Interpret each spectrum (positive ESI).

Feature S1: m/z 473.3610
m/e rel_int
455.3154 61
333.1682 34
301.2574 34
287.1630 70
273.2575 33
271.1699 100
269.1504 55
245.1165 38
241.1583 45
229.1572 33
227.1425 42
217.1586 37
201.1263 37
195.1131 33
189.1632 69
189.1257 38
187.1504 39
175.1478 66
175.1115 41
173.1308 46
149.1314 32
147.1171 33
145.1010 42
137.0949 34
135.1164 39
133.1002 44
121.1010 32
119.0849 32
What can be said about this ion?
The ion is C30H49O4+. A better scan would help confirm this. Confidence 0.97. RT 5.4 min.
Peak formulas, by exact mass: 119.0849: C9H11+; 121.1010: C9H13+; 133.1002: C10H13+; 135.1164: C10H15+; 145.1010: C11H13+; 147.1171: C11H15+; 149.1314: C11H17+; 175.1115: C12H15O+; 175.1478: C13H19+; 189.1632: C14H21+; 201.1263: C14H17O+; 217.1586: C15H21O+; 227.1425: C16H19O+; 241.1583: C17H21O+; 245.1165: C15H17O3+; 271.1699: C18H23O2+; 273.2575: C20H33+; 287.1630: C18H23O3+

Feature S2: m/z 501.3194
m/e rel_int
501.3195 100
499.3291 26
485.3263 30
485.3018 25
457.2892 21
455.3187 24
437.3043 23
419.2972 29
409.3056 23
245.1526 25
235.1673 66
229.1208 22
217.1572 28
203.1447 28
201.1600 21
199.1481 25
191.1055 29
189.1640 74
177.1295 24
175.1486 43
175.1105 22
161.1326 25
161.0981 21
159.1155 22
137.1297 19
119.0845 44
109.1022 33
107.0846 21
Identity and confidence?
Likely formula C30H44O6 ([M+H]+, ion C30H45O6+). RT 5.3 min.

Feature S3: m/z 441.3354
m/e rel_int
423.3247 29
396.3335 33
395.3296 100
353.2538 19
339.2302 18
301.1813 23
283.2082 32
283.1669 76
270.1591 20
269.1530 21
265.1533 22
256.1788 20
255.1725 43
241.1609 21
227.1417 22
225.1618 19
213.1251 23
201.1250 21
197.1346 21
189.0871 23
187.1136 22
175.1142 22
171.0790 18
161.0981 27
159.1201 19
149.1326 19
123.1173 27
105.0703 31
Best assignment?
The ion is C29H45O3+. RT 5.3 min.

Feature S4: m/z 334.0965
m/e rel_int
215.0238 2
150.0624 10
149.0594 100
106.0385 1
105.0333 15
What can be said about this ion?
No formula scored well. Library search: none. RT 5.6 min.

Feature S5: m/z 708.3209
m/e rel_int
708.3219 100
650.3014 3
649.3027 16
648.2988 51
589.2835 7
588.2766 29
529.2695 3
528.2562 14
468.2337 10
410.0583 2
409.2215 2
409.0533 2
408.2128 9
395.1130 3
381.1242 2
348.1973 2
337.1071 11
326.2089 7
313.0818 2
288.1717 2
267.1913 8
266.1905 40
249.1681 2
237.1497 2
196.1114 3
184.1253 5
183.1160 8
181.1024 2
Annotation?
Mass differences fit C2H4O2 to 648.2988, C6H12O6 to 528.2562. No formula scored well. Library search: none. RT 5.6 min.

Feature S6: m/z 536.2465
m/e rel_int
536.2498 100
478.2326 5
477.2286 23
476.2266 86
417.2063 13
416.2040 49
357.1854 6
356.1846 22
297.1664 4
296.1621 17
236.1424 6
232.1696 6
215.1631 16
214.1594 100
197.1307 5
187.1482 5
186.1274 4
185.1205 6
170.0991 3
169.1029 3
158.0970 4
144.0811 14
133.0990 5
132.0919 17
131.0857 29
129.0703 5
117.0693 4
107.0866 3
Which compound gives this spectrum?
Mass differences fit C2H4O2 to 476.2266, C6H12O6 to 356.1846. Fragments with one fitting formula: 144.0811 C10H10N+, 131.0857 C10H11+, 129.0703 C10H9+. No formula scored well. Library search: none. RT 5.2 min.

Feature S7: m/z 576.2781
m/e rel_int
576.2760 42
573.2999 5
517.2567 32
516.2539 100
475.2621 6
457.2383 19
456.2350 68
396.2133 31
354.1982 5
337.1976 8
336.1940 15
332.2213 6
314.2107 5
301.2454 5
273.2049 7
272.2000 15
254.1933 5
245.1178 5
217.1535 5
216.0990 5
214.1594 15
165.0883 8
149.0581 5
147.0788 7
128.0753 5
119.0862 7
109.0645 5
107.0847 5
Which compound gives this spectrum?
Best ion formula, uncertain: C29H39N5NaO6+. A better scan would help confirm this. RT 5.4 min.

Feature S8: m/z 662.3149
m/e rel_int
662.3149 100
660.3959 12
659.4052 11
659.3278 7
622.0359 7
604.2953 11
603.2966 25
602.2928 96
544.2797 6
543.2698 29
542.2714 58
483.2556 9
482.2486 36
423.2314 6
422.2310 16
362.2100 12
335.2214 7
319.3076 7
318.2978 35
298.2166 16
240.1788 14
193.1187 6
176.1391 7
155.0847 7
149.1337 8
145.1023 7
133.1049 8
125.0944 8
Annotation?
Best ion formula, uncertain: C32H49NNaO12+. A better scan would help confirm this. Confidence 0.77. RT 5.5 min.
Peak formulas, by exact mass: 125.0944: C6H14NaO+; 155.0847: C12H11+; 298.2166: C20H28NO+; 335.2214: C20H31O4+; 422.2310: C24H33NNaO4+; 483.2556: C23H40NaO9+; 542.2714: C28H41NNaO8+; 602.2928: C30H45NNaO10+ (C2H4O2 lost); 662.3149: C32H49NNaO12+ precursor

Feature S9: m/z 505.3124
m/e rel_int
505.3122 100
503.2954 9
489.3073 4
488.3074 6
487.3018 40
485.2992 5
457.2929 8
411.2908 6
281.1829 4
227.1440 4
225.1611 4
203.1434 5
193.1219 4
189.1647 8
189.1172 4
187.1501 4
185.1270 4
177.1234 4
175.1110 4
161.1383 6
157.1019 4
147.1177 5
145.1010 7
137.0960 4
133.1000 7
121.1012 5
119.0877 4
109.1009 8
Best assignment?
Best ion formula, uncertain: C27H46NaO7+. Confidence 0.84. RT 5.2 min.
Peak formulas, by exact mass: 109.1009: C8H13+; 121.1012: C9H13+; 137.0960: C9H13O+; 145.1010: C11H13+; 157.1019: C12H13+; 175.1110: C12H15O+; 193.1219: C12H17O2+; 203.1434: C14H19O+; 227.1440: C16H19O+; 411.2908: C27H39O3+ (H7NaO4 lost); 457.2929: C26H42NaO5+ (CH4O2 lost); 487.3018: C27H44NaO6+ (H2O lost); 505.3122: C27H46NaO7+ precursor

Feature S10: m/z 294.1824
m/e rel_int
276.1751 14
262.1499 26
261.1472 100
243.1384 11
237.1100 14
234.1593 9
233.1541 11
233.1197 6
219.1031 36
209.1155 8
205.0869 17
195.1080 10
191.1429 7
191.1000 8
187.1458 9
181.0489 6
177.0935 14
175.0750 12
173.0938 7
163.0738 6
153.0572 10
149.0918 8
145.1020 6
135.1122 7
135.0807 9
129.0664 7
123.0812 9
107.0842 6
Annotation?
Fragments with one fitting formula: 149.0918 C5H13N2O3+, 135.1122 C5H15N2O2+, 135.0807 C9H11O+. No formula scored well. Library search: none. RT 5.1 min.

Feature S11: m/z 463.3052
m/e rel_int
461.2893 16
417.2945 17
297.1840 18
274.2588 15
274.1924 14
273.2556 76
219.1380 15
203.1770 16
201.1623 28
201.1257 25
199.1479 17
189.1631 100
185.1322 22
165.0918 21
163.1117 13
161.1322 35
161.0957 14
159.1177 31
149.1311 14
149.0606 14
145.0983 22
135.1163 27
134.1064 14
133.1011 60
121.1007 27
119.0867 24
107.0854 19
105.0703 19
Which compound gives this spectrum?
The ion is C27H43O6+. RT 5.3 min.

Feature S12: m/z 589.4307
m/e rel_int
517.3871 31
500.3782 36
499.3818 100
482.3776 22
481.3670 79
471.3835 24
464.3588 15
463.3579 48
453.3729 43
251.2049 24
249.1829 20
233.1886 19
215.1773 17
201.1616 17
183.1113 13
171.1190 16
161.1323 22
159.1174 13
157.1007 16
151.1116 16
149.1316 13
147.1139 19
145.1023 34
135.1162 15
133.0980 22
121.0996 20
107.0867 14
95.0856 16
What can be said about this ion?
Fragments with one fitting formula: 161.1323 C12H17+, 159.1174 C12H15+, 157.1007 C12H13+, 151.1116 C10H15O+, 149.1316 C11H17+, 135.1162 C10H15+, 95.0856 C7H11+. No formula scored well. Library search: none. RT 5.2 min.

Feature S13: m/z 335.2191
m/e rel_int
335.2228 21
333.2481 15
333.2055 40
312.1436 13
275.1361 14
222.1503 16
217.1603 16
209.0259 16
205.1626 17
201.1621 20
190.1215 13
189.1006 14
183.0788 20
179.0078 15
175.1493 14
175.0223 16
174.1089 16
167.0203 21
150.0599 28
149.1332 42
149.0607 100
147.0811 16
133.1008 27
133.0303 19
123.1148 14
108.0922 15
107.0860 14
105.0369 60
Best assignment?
Best ion formula, uncertain: C18H32NaO4+. A better scan would help confirm this. RT 5.6 min.

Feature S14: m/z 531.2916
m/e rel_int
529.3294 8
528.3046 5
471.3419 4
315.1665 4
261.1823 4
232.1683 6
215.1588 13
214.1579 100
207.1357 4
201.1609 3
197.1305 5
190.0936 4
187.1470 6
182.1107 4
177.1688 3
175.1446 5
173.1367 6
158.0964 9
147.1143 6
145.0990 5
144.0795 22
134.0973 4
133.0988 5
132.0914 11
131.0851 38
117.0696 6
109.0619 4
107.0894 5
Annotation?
Fragments with one fitting formula: 158.0964 C11H12N+, 131.0851 C10H11+, 117.0696 C9H9+. No formula scored well. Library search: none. RT 5.3 min.

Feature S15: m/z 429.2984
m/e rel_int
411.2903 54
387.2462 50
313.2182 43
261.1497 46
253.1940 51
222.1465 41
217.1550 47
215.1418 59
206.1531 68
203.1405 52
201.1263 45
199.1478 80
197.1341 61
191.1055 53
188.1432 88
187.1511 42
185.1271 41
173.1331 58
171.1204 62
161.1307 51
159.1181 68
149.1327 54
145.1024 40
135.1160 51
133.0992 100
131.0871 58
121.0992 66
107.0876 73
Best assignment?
Best ion formula, uncertain: C27H41O4+. RT 5.2 min.

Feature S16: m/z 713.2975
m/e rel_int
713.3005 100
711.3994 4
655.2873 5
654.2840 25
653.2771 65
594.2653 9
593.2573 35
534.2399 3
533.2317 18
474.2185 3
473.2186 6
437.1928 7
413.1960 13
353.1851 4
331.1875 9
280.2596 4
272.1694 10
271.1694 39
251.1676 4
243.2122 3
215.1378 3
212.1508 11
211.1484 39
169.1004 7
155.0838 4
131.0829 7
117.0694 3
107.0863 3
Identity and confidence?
Best ion formula, uncertain: C32H50NaO16+. A better scan would help confirm this. Confidence 0.80. RT 5.4 min.
Peak formulas, by exact mass: 107.0863: C8H11+; 117.0694: C9H9+; 169.1004: C13H13+; 211.1484: C16H19+; 271.1694: C18H23O2+; 331.1875: C18H28NaO4+; 653.2771: C30H46NaO14+ (C2H4O2 lost); 654.2840: C30H47NaO14+•; 713.3005: C32H50NaO16+ precursor

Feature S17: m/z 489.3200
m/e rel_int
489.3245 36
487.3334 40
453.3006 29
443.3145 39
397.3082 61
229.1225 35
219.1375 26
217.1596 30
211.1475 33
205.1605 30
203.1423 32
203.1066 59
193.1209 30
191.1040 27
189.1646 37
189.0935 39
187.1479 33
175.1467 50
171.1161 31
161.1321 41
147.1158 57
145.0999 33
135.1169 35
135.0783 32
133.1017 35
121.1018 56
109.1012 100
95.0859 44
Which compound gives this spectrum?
Best ion formula, uncertain: C29H45O6+. A better scan would help confirm this. Confidence 0.82. RT 5.2 min.
Peak formulas, by exact mass: 95.0859: C7H11+; 109.1012: C8H13+; 121.1018: C9H13+; 133.1017: C10H13+; 135.1169: C10H15+; 147.1158: C11H15+; 161.1321: C12H17+; 171.1161: C13H15+; 187.1479: C14H19+; 189.1646: C14H21+; 203.1066: C13H15O2+; 203.1423: C14H19O+; 211.1475: C16H19+; 217.1596: C15H21O+; 219.1375: C14H19O2+; 229.1225: C15H17O2+; 397.3082: C27H41O2+ (C2H4O4 lost); 443.3145: C28H43O4+ (CH2O2 lost); 453.3006: C29H41O4+ (2 H2O lost); 489.3245: C29H45O6+ precursor
Structure candidates for C29H44O6 [M+H]+, most likely first: CC(=O)OC1CC(=O)OC(C)(C)C2CCC3(C)C(CCC4C(C5(C)CCC(=O)O5)CCC43C)C12C (0.10); other (0.90)

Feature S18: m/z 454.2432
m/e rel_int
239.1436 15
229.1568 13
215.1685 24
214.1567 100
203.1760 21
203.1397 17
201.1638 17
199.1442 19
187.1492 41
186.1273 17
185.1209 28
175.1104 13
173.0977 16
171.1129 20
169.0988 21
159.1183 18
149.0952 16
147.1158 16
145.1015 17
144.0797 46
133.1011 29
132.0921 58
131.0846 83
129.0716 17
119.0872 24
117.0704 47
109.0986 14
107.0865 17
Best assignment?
Best ion formula, uncertain: C23H36NO8+. A better scan would help confirm this. Confidence 0.80. RT 5.2 min.
Peak formulas, by exact mass: 117.0704: C9H9+; 131.0846: C10H11+; 133.1011: C10H13+; 145.1015: C11H13+; 147.1158: C11H15+; 149.0952: C10H13O+; 186.1273: C13H16N+; 201.1638: C15H21+; 239.1436: C17H19O+

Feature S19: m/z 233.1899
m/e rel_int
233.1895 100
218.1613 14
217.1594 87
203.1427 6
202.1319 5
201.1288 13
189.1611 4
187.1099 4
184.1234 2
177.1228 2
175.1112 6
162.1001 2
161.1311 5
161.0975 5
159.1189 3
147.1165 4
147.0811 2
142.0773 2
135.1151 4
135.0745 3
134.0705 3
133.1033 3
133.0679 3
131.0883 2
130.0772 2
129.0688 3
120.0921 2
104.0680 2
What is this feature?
The ion is C16H25O+. A better scan would help confirm this. Confidence 0.96. RT 5.6 min.
Peak formulas, by exact mass: 147.1165: C11H15+ (C5H10O lost); 175.1112: C12H15O+ (C4H10 lost); 203.1427: C14H19O+ (C2H6 lost); 217.1594: C15H21O+ (CH4 lost); 233.1895: C16H25O+ precursor

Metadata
Organism or sample type: Atta texana
Acquired on: maXis
Run details: extract: dichloromethane-methanol (2:1); material: fungus garden; method: C18 reversed phase LC, maXis Q-TOF, ESI positive; setting: fungus garden layer D
Data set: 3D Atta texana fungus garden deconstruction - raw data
Tags: Atta texana, Fungus-growing Atta texana
